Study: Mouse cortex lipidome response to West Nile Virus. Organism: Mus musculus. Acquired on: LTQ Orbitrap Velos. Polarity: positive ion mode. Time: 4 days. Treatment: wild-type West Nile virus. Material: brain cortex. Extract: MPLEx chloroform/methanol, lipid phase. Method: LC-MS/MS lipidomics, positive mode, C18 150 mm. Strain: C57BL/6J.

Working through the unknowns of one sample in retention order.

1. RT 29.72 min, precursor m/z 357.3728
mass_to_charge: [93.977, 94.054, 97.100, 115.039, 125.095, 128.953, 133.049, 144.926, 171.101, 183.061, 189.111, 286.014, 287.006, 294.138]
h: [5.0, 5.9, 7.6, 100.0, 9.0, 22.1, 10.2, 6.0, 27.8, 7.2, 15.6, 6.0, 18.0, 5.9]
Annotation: Small ions: 115.039 C5H7O3+, 97.100 C7H13+. Formula: undetermined. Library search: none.

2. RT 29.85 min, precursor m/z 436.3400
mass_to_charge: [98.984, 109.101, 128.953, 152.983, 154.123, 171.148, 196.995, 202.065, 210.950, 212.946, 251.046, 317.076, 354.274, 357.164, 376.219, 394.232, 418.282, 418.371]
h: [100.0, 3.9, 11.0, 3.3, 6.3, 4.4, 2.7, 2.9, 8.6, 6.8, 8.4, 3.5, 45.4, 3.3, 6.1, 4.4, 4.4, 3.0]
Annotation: Tentative composition C26H46NO4+. This scan alone may not settle the call. Some main peaks are unassigned, so the spectrum may be mixed.

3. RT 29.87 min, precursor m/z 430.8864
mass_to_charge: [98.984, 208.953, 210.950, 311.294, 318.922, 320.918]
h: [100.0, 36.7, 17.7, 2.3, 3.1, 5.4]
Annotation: Reads as inorganic or metal-containing ion. (p = 0.80)

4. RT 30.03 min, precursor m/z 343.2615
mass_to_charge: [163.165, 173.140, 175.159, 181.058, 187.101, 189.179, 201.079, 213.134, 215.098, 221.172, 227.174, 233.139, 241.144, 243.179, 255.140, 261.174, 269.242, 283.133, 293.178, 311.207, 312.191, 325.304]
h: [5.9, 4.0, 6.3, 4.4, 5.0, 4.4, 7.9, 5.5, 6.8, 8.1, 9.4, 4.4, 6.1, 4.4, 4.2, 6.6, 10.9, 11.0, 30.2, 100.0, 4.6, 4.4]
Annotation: Composition C23H35O2+; not identified further. This scan alone may not settle the call. Some main peaks are unassigned, so the spectrum may be mixed.

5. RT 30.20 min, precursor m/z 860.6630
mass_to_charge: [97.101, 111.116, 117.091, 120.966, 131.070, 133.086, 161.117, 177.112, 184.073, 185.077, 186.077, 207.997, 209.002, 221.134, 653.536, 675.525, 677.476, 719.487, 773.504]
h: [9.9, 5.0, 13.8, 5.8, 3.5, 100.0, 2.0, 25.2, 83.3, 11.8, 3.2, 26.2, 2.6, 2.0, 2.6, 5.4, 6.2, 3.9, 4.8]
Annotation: Small ions: 133.086 C6H13O3+, 117.091 C6H13O2+, 97.101 C7H13+. Possible markers: 133.086 (polyethylene glycol unit). Formula: undetermined. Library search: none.

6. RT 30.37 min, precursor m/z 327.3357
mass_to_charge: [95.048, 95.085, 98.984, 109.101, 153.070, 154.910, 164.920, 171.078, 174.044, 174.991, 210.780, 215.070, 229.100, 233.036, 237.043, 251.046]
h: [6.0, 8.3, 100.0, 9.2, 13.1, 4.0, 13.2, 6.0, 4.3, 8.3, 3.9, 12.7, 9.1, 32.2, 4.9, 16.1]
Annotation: Small ions: 109.101 C8H13+, 95.085 C7H11+. Formula: undetermined. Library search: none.

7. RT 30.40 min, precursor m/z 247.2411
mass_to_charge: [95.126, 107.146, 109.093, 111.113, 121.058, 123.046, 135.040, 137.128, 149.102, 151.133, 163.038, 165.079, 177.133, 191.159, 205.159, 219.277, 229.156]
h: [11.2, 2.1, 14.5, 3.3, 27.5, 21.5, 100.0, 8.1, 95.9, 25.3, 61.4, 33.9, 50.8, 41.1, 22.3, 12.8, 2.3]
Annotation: Composition C18H31+; not identified further. This scan alone may not settle the call. Some main peaks are unassigned, so the spectrum may be mixed.

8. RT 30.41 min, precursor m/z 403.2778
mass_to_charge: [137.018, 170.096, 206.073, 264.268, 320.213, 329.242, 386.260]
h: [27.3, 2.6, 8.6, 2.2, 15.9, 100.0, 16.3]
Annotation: Formula candidates: C20H39N2O6+ (score 0.11, explains 58%). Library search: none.

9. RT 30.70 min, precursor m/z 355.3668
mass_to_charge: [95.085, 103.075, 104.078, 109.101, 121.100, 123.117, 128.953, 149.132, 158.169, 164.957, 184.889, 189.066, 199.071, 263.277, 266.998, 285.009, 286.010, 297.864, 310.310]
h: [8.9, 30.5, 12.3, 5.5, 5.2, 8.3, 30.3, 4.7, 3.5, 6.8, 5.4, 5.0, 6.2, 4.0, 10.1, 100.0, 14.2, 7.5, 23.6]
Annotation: Reads as siloxane background ion. (p = 0.95)

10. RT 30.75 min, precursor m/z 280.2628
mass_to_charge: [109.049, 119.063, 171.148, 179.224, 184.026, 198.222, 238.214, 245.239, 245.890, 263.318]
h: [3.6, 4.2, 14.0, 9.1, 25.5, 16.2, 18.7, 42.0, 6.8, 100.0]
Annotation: Composition C18H34NO+; not identified further. This scan alone may not settle the call. Some main peaks are unassigned, so the spectrum may be mixed.

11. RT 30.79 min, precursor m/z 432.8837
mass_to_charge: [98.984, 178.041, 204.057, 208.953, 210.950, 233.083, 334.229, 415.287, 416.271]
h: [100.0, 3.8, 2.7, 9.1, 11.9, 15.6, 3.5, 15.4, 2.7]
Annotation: Reads as inorganic or metal-containing ion. This scan alone may not settle the call. (p = 0.78)

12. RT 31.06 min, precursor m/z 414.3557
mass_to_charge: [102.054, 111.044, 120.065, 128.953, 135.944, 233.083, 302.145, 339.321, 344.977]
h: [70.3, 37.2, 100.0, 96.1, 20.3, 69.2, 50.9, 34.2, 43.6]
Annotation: Tentative composition C24H48NO4+.

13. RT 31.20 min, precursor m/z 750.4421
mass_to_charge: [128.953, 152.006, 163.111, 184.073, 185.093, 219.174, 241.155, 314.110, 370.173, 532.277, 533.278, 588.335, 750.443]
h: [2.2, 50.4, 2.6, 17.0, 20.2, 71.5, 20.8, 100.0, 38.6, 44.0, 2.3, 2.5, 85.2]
ion: [null, "C3H3N3NaO3+", null, "C10H11NNaO+", "C11H14NaO+", "C15H23O+", "C15H22NaO+", "C14H17N3NaO4+", "C18H25N3NaO4+", "C29H39N3NaO5+", null, null, "C44H61N3NaO6+ (precursor)"]
Annotation: Likely formula C44H61N3O6 ([M+Na]+, ion C44H61N3NaO6+). (p = 0.85).
Candidates for C44H61N3O6 [M+Na]+, with the chance of each: 0.24 CC(C)(C)c1cc(Cn2c(=O)n(Cc3cc(C(C)(C)C)c(O)c(C(C)(C)C)c3)c(=O)n(Cc3cc(C(C)(C)C)c(O)c(C(C)(C)C)c3)c2=O)ccc1O | 0.03 CCCCc1cc(O)ccc1Cn1c(=O)n(Cc2cc(CCCC)c(O)c(CCCC)c2)c(=O)n(Cc2cc(CCCC)c(O)c(CCCC)c2)c1=O | 0.73 other

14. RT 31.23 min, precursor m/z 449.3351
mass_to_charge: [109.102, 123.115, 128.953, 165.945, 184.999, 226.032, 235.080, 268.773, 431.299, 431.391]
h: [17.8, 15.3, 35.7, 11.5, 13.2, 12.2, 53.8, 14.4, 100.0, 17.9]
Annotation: Tentative composition C26H45N2O4+. This scan alone may not settle the call.

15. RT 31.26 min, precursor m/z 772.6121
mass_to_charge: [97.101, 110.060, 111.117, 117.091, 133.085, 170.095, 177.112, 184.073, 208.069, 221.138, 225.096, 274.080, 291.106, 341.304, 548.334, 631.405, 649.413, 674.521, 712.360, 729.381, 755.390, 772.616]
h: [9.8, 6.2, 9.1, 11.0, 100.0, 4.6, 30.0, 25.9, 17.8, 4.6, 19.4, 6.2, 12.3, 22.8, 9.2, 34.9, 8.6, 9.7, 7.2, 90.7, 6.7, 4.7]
ion: ["C7H13+", null, "C8H15+", "C6H13O2+", "C6H13O3+", "C12H12N+", "C8H17O4+", "C9H12O4+•", null, "C10H21O5+", "C8H17O7+", null, "C12H19O8+", "C21H41O3+", null, null, null, "C37H72NO9+ (C3H14O3 lost)", null, null, null, "C40H86NO12+ (precursor)"]
Annotation: Likely formula C40H82O12 ([M+NH4]+, ion C40H86NO12+). Class: Organooxygen compounds. (p = 0.82).
Candidates for C40H82O12 [M+NH4]+, with the chance of each: 0.47 CCCCCCCCCCCCCCCCCCOCCOCCOCCOCCOCCOCCOCCOCCOCCOCCOCCO | 0.03 CCCCCCCCCCCCCCCCOCCOCCOCCOCCOCCOCCOCCOCCOCCOCCOCCOCC | 0.50 other

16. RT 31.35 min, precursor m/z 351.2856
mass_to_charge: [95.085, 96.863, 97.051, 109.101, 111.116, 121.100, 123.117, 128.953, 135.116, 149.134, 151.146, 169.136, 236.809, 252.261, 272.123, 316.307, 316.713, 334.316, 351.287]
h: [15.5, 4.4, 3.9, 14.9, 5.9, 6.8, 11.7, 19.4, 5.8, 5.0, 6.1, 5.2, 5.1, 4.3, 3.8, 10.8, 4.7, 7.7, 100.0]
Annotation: Small ions: 135.116 C10H15+, 123.117 C9H15+, 121.100 C9H13+, 111.116 C8H15+, 109.101 C8H13+, 97.051 C3H5N4+, 95.085 C7H11+. Formula: undetermined. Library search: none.

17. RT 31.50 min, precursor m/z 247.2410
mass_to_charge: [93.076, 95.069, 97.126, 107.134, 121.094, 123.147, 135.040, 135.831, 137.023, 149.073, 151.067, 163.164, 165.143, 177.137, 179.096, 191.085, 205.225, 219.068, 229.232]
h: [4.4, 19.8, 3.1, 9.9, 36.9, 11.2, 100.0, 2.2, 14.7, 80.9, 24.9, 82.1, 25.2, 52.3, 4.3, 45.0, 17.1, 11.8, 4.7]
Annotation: Composition C18H31+; not identified further. This scan alone may not settle the call. Some main peaks are unassigned, so the spectrum may be mixed.

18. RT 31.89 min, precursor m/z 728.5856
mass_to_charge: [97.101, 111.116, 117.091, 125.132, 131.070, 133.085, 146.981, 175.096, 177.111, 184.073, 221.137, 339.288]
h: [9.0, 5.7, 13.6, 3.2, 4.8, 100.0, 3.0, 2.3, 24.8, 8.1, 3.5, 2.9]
ion: ["C7H13+", "C8H15+", "C6H13O2+", null, "C6H11O3+", null, null, null, null, null, null, null]
Annotation: [M+NH4]+ of C38H78O11; a weak lead is CCCCCCCCCCCCCCCCCCOCCOCCOCCOCCOCCOCCOCCOCCOCCOCCO or something close to it. Class: Organooxygen compounds. (p = 0.63).
Candidates for C38H78O11 [M+NH4]+, with the chance of each: 0.63 CCCCCCCCCCCCCCCCCCOCCOCCOCCOCCOCCOCCOCCOCCOCCOCCO | 0.37 other

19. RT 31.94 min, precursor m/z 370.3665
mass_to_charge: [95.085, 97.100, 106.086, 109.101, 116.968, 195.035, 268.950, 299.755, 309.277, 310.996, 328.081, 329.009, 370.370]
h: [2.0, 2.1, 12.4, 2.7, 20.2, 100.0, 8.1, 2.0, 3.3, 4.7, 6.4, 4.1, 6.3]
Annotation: Tentative composition C23H48NO2+. This scan alone may not settle the call. Some main peaks are unassigned, so the spectrum may be mixed.

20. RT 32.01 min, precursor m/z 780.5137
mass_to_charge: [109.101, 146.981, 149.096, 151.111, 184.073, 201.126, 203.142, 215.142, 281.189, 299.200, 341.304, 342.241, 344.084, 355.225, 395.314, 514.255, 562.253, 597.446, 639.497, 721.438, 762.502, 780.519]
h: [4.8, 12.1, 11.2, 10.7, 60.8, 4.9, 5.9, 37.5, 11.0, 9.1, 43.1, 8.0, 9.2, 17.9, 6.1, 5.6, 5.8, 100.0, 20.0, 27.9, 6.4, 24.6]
ion: ["C8H13+", null, "C10H13O+", "C10H15O+", "C5H15NO4P+", "C14H17O+", "C14H19O+", "C15H19O+", "C20H25O+", "C20H27O2+", "C21H41O3+", null, null, null, "C24H43O4+", "C25H41NO8P+", null, "C31H66O8P+", "C41H67O5+", null, null, "C43H75NO9P+ (precursor)"]
Annotation: Tentative composition C43H75NO9P+. (p = 0.54)

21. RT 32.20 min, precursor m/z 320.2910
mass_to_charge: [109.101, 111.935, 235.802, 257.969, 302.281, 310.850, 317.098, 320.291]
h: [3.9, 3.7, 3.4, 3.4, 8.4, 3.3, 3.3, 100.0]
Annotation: Likely formula C19H39NO ([M+Na]+, ion C19H39NNaO+).

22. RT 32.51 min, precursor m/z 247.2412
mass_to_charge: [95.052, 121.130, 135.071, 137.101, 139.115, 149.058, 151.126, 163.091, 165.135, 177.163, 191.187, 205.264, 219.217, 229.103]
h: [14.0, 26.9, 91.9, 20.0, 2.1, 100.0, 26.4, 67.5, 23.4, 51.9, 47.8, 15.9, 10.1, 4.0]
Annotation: Composition C18H31+; not identified further. This scan alone may not settle the call. Some main peaks are unassigned, so the spectrum may be mixed.
